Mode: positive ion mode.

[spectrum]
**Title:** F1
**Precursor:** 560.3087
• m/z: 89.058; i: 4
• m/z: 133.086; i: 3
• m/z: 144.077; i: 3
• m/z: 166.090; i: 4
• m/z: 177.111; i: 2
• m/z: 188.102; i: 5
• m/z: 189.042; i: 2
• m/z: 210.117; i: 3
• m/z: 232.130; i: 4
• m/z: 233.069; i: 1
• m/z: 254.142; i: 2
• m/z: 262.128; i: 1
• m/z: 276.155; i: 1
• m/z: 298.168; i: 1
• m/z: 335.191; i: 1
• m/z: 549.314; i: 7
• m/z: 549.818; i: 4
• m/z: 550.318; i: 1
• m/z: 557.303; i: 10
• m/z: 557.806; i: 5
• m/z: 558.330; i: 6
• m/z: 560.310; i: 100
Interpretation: Fragments with one fitting formula: 133.086 C6H13O3+. Often a marker: 133.086 (polyethylene glycol unit); isomers are possible. Formula: undetermined. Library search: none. It comes off at 201 s.

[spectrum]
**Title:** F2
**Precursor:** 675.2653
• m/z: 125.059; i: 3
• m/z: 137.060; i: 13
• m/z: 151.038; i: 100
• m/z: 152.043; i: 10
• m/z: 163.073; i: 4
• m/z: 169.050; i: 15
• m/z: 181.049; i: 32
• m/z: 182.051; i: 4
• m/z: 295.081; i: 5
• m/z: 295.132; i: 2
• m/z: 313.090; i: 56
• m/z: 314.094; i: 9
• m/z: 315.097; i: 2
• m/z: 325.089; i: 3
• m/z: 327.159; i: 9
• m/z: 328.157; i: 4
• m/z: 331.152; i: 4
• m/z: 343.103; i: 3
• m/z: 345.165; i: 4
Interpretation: Tentatively COc1cc(CC(CO)C(CO)Cc2ccc(OC3OC(COC(=O)c4ccc(O)c(OC)c4)C(O)C(O)C3O)c(OC)c2)ccc1O or a related isomer (C34H42O14, [M+H]+). Class: Lignan glycosides. Confidence 0.58. It comes off at 202 s.
Candidates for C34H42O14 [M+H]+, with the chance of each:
  COc1cc(CC(CO)C(CO)Cc2ccc(OC3OC(COC(=O)c4ccc(O)c(OC)c4)C(O)C(O)C3O)c(OC)c2)ccc1O 58%
  not listed 42%
Assigned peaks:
  327.159: C20H23O4+
  313.090: C14H17O8+
  295.081: C14H15O7+
  181.049: C9H9O4+
  169.050: C8H9O4+
  151.038: C8H7O3+
  137.060: C8H9O2+

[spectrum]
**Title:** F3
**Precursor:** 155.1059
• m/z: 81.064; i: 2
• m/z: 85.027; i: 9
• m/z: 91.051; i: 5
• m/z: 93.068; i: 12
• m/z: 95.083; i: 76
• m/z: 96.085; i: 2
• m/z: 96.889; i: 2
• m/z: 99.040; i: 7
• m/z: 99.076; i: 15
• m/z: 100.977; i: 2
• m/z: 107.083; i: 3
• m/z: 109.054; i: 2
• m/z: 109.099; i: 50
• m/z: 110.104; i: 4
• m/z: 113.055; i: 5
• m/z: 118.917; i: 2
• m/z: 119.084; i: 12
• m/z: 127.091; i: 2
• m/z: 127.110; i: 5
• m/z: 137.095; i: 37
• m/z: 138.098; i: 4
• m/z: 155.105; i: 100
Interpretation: Losses from the precursor: H2O to 137.095, 2 H2O to 119.084, C2H4O2 to 95.083. Fragments with one fitting formula: 137.095 C9H13O+. Formula: undetermined. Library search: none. It comes off at 202 s.
